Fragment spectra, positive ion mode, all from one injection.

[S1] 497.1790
strong (>30%): 137.0598 [C8H9O2+] 177.0547 [C10H9O3+]
medium (5-30%): 138.0626 149.0599 [C9H9O2+] 151.0389 [C8H7O3+] 153.0545 [C8H9O3+] 161.0596 [C10H9O2+] 167.0699 [C9H11O3+] 178.0579 211.0760 [C14H11O2+] 271.0958 [C16H15O4+] 285.1107 [C17H17O4+] 297.1113 [C18H17O4+] 299.0907 [C17H15O5+] 311.0910 [C18H15O5+] 329.1026 [C18H17O6+] 330.1037 451.1752 [C26H27O7+ (CH2O2 lost)] 452.1784
Ion C27H29O9+, likely [M+H]+ of C27H28O9; structure open. RT 156 s.

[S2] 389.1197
strong (>30%): 192.0393 [C8H9NaO4+•] 389.1202 [C18H22NaO8+ precursor]
medium (5-30%): 137.0596 [C8H9O2+] 153.0916 [C9H13O2+] 167.0706 [C9H11O3+] 177.0164 [C7H6NaO4+] 193.0440
Tentative composition C18H22NaO8+. RT 156 s.
Ranked candidates for C18H22O8 [M+Na]+: COc1cc(C(O)C(CO)Oc2c(OC)cc(O)cc2OC)ccc1O: 0.10; COc1ccc(C(O)C(O)c2cc(OC)c(OC)c(OC)c2)c(O)c1O: 0.06; something else: 0.84

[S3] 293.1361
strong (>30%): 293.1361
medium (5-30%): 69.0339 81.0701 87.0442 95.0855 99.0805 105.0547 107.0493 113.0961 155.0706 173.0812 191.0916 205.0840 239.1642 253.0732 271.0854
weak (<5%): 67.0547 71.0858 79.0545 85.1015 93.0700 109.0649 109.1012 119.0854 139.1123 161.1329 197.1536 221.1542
Small ions: 161.1329 C12H17+, 139.1123 C9H15O+, 119.0854 C9H11+, 109.1012 C8H13+, 105.0547 C4H9O3+, 95.0855 C7H11+, 93.0700 C7H9+, 87.0442 C4H7O2+, 85.1015 C6H13+, 81.0701 C6H9+, 79.0545 C6H7+, 71.0858 C5H11+, 69.0339 C4H5O+, 67.0547 C5H7+. RT 157 s.

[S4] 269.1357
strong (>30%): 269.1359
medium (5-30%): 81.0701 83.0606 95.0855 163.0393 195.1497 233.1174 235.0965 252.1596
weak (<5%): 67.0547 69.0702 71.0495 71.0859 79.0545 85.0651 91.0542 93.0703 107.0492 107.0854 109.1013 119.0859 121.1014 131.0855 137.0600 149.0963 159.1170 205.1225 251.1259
Precursor loses H2O to 251.1259. Small ions: 159.1170 C12H15+, 131.0855 C10H11+, 119.0859 C9H11+, 109.1013 C8H13+, 107.0854 C8H11+, 95.0855 C7H11+, 93.0703 C7H9+, 91.0542 C7H7+, 83.0606 C4H7N2+, 81.0701 C6H9+, 79.0545 C6H7+, 71.0859 C5H11+, 71.0495 C4H7O+, 69.0702 C5H9+, 67.0547 C5H7+. RT 157 s.

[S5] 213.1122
strong (>30%): 117.0699 [C9H9+ (C2H8O4 lost)] 131.0856 [C10H11+ (CH6O4 lost)] 149.0963 [C10H13O+ (CH2O2 + H2O lost)] 177.0912 [C11H13O2+ (2 H2O lost)]
medium (5-30%): 57.0704 [C4H9+] 67.0546 [C5H7+] 79.0544 [C6H7+] 83.0494 [C5H7O+] 85.1013 [C6H13+] 91.0542 [C7H7+] 93.0700 [C7H9+] 95.0491 [C6H7O+] 95.0856 [C7H11+] 107.0856 [C8H11+] 111.0441 [C6H7O2+] 113.0961 [C7H13O+] 121.1013 [C9H13+ (C2H4O4 lost)] 133.0648 [C9H9O+ (C2H8O3 lost)] 135.0806 [C9H11O+ (C2H6O3 lost)] 150.1000 153.1275 159.0806 [C11H11O+ (3 H2O lost)] 160.0571 167.1069 [C10H15O2+ (CH2O2 lost)] 169.0623 178.0946 195.1017 [C11H15O3+ (H2O lost)] 213.1129 [C11H17O4+ precursor]
Ion C11H17O4+, likely [M+H]+ of C11H16O4; structure open. RT 157 s.

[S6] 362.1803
strong (>30%): 149.0599 [C9H9O2+] 151.0392 [C8H7O3+] 158.1178 [C8H16NO2+] 167.1068 [C10H15O2+] 172.1333 [C9H18NO2+] 178.0624 [C10H10O3+•] 263.1276 [C15H19O4+ (CH9NO4 lost)] 281.1375 [C15H21O5+ (CH7NO3 lost)]
medium (5-30%): 57.0704 [C4H9+] 60.0449 95.0856 [C7H11+] 107.0856 [C8H11+] 109.1013 [C8H13+] 137.0600 [C8H9O2+] 140.1071 149.0236 [C8H5O3+] 153.0548 [C8H9O3+] 154.1228 [C9H16NO+] 167.0704 [C9H11O3+] 168.1103 177.0545 [C10H9O3+] 196.0731 [C10H12O4+•] 264.1314 282.1414 291.1950 299.1465 309.1330 [C16H21O6+ (2 H2O + NH3 lost)] 327.1435 [C16H23O7+ (H2O + NH3 lost)]
Tentative composition C16H28NO8+. RT 160 s.

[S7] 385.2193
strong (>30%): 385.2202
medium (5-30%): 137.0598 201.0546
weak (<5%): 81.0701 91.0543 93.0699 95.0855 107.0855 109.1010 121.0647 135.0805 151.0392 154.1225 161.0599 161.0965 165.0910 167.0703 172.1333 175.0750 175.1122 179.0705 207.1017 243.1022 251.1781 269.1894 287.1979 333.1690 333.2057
Small ions: 109.1010 C8H13+, 107.0855 C8H11+, 95.0855 C7H11+, 93.0699 C7H9+, 91.0543 C7H7+, 81.0701 C6H9+. Possible markers: 91.0543 (benzyl or tropylium). RT 160 s.

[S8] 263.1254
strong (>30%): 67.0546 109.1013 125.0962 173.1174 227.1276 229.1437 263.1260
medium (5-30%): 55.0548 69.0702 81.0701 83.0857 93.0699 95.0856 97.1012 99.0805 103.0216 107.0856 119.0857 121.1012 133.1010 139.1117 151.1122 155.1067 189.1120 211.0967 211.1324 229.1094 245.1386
Small ions: 151.1122 C10H15O+, 133.1010 C10H13+, 121.1012 C9H13+, 119.0857 C9H11+, 109.1013 C8H13+, 107.0856 C8H11+, 97.1012 C7H13+, 95.0856 C7H11+, 93.0699 C7H9+, 83.0857 C6H11+, 81.0701 C6H9+, 69.0702 C5H9+, 67.0546 C5H7+, 55.0548 C4H7+. RT 161 s.

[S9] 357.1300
strong (>30%): 137.0598 [C8H9O2+] 203.0703 [C12H11O3+]
medium (5-30%): 55.0184 [C3H3O+] 119.0493 [C8H7O+] 121.0648 [C8H9O+] 125.0597 [C7H9O2+] 138.0631 147.0440 [C9H7O2+] 149.0599 [C9H9O2+] 150.0676 153.0548 [C8H9O3+] 161.0598 [C10H9O2+] 162.0679 [C10H10O2+•] 165.0546 [C9H9O3+] 175.0756 [C11H11O2+] 177.0547 [C10H9O3+] 185.0600 [C12H9O2+] 204.0734 215.0703 [C13H11O3+] 249.0909 [C17H13O2+] 277.0854 [C18H13O3+ (C2H8O3 lost)] 278.0907 279.1009 [C18H15O3+ (C2H6O3 lost)] 294.0881 307.0962 [C19H15O4+ (CH6O2 lost)] 309.1115 [C19H17O4+ (CH4O2 lost)] 327.1223 [C19H19O5+ (CH2O lost)] 357.1299 [C20H21O6+ precursor]
Ion C20H21O6+, likely [M+H]+ of C20H20O6; structure open. RT 163 s.
Ranked candidates: Balanophonin, COc1cc(C2Oc3c(OC)cc(C=CC=O)cc3C2CO)ccc1O as [M+H]+: 0.21; 6-hydroxypinoresinol, COc1cc(C2OCC3C2COC3(O)c2ccc(O)c(OC)c2)ccc1O as [M+H-H2O]+: 0.05; COc1cc(C2OCC3(OC3c3ccc(O)c(OC)c3)C2CO)ccc1O as [M+H-H2O]+: 0.04; something else: 0.70

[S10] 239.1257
strong (>30%): 175.0280 239.1257 [C11H20NaO4+ precursor]
medium (5-30%): 56.9653 67.0547 [C5H7+] 69.0703 [C5H9+] 79.0545 [C6H7+] 81.0701 [C6H9+] 85.0287 [C4H5O2+] 91.0541 [C7H7+] 93.0700 [C7H9+] 95.0856 [C7H11+] 105.0700 [C8H9+] 107.0856 [C8H11+] 109.0647 [C7H9O+] 109.1015 [C8H13+] 119.0857 [C9H11+] 121.1013 [C9H13+] 125.0960 [C8H13O+] 133.1013 [C10H13+] 137.0599 [C8H9O2+] 147.1169 [C11H15+ (H5NaO4 lost)] 157.0173 175.1118 193.0387 193.1226 198.0432 221.1178 222.1480
Tentative composition C11H20NaO4+. A better scan would help confirm this. RT 163 s.

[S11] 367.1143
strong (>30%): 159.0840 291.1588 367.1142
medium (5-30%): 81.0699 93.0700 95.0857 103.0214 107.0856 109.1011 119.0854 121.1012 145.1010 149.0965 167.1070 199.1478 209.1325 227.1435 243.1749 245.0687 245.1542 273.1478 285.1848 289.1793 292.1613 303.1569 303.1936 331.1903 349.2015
Small ions: 145.1010 C11H13+, 121.1012 C9H13+, 119.0854 C9H11+, 109.1011 C8H13+, 107.0856 C8H11+, 95.0857 C7H11+, 93.0700 C7H9+, 81.0699 C6H9+. RT 163 s.

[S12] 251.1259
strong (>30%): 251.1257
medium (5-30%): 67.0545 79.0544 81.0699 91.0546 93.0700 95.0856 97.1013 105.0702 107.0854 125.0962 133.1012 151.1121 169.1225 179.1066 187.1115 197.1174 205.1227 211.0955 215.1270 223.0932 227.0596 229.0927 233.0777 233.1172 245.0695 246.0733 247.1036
Small ions: 133.1012 C10H13+, 107.0854 C8H11+, 97.1013 C7H13+, 95.0856 C7H11+, 93.0700 C7H9+, 81.0699 C6H9+, 79.0544 C6H7+, 67.0545 C5H7+. RT 164 s.

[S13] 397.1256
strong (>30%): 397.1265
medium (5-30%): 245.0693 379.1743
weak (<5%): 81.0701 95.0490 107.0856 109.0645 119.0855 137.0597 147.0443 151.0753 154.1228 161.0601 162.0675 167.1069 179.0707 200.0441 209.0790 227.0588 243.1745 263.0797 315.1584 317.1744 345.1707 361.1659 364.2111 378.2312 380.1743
Tentative composition C20H22NaO7+. RT 164 s.

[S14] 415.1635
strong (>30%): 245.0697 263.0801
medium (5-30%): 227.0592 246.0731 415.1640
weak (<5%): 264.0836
Ranked ion formulas (unconfirmed): C16H33O8P2+, score 0.08. RT 165 s.

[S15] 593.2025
strong (>30%): 175.0367 [C8H8NaO3+] 405.1871 593.1998 [C30H34NaO11+ precursor]
medium (5-30%): 219.0623 [C10H12NaO4+] 385.1267 389.1941 399.1407 [C20H24NaO7+] 406.1914
weak (<5%): 91.0579 137.0594 [C8H9O2+] 176.0404 181.0491 [C9H9O4+] 207.0654 [C11H11O4+] 233.0788 [C11H14NaO4+] 245.0705 400.1483
Tentative composition C30H34NaO11+. A better scan would help confirm this. RT 165 s.

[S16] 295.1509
strong (>30%): 295.1512 [C14H24NaO5+ precursor]
weak (<5%): 55.0548 [C4H7+] 67.0545 [C5H7+] 69.0702 [C5H9+] 79.0545 [C6H7+] 81.0338 [C5H5O+] 81.0701 [C6H9+] 83.0858 [C6H11+] 84.9598 85.0651 [C5H9O+] 91.0542 [C7H7+] 93.0698 [C7H9+] 95.0493 [C6H7O+] 95.0853 [C7H11+] 99.0805 [C6H11O+] 107.0857 [C8H11+] 119.0857 [C9H11+] 121.1013 [C9H13+] 123.0805 [C8H11O+] 125.0960 [C8H13O+] 137.0962 [C9H13O+] 147.0290 [C5H7O5+] 179.0342 231.1386 245.0698 249.1475 [C13H22NaO3+ (CH2O2 lost)] 276.2035 277.1425 [C14H22NaO4+ (H2O lost)]
Ion C14H24NaO5+, likely [M+Na]+ of C14H24O5; structure open. A better scan would help confirm this. RT 167 s.

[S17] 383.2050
strong (>30%): 383.2047 [C20H31O7+ precursor]
medium (5-30%): 291.1591 [C17H23O4+ (C3H8O3 lost)] 347.1862 [C20H27O5+ (2 H2O lost)] 365.1955 [C20H29O6+ (H2O lost)]
weak (<5%): 81.0702 [C6H9+] 89.0597 [C4H9O2+] 95.0491 [C6H7O+] 95.0856 [C7H11+] 99.0806 [C6H11O+] 107.0857 [C8H11+] 123.0804 [C8H11O+] 135.0803 [C9H11O+] 137.0597 [C8H9O2+] 149.0966 [C10H13O+] 159.1167 [C12H15+] 172.1333 195.1002 227.1439 245.1531 [C16H21O2+] 255.1741 [C18H23O+] 273.1837 [C18H25O2+] 283.1686 [C19H23O2+] 285.1851 [C19H25O2+ (CH6O5 lost)] 289.1432 [C17H21O4+ (C3H10O3 lost)] 301.1797 [C19H25O3+ (CH6O4 lost)] 329.1747 [C20H25O4+ (3 H2O lost)] 331.1915 366.1960
Tentative composition C20H31O7+. RT 168 s.

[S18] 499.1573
strong (>30%): 499.1581 [C24H28NaO10+ precursor]
medium (5-30%): 137.0597 [C8H9O2+] 140.0687 229.0751 267.1210 [C12H20NaO5+] 271.0974 [C16H15O4+] 302.0759 [C14H15NaO6+•]
weak (<5%): 81.0703 [C6H9+] 91.9246 99.0799 [C6H11O+] 107.0494 [C7H7O+] 123.0438 [C7H7O2+] 138.0631 147.0442 [C9H7O2+] 151.0388 [C8H7O3+] 151.0757 [C9H11O2+] 167.0712 [C9H11O3+] 177.0541 [C10H9O3+] 179.0704 [C10H11O3+] 205.0470 [C9H10NaO4+] 247.0861 255.0933 255.1205 [C11H20NaO5+] 256.1292 273.1016 301.0990 303.0783 457.1493
Tentative composition C24H28NaO10+. RT 171 s.

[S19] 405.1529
strong (>30%): 147.0441 [C9H7O2+] 179.0704 [C10H11O3+]
medium (5-30%): 55.0184 [C3H3O+] 119.0492 [C8H7O+] 133.0647 [C9H9O+] 137.0599 [C8H9O2+] 161.0599 [C10H9O2+] 167.0704 [C9H11O3+] 177.0548 [C10H9O3+] 180.0738 181.0498 [C9H9O4+] 203.0702 [C12H11O3+] 209.0809 [C11H13O4+]
weak (<5%): 149.0600 [C9H9O2+] 151.0393 [C8H7O3+] 167.1069 [C10H15O2+]
Ion C21H25O8+, likely [M+H]+ of C21H24O8; structure open. RT 171 s.
Ranked candidates for C21H24O8 [M+H]+: COc1cc(C=CC=O)ccc1OC(CO)C(O)c1cc(OC)c(O)c(OC)c1: 0.30; Nitidanin, COc1cc(C2Oc3cc(C=CCO)cc(OC)c3OC2CO)cc(OC)c1O: 0.24; C=CC(O)c1cc(OC)c2c(c1)OC(c1cc(OC)c(O)c(OC)c1)C(CO)O2: 0.03; something else: 0.43

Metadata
Instrument: Q Exactive
Study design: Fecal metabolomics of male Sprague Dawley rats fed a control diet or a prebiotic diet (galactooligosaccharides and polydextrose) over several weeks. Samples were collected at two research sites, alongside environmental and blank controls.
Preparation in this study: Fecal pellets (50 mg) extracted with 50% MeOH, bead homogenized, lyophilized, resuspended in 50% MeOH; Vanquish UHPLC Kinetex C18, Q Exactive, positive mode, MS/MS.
Run type: medium control
Material: bedding
Data set: ONR RatStudy
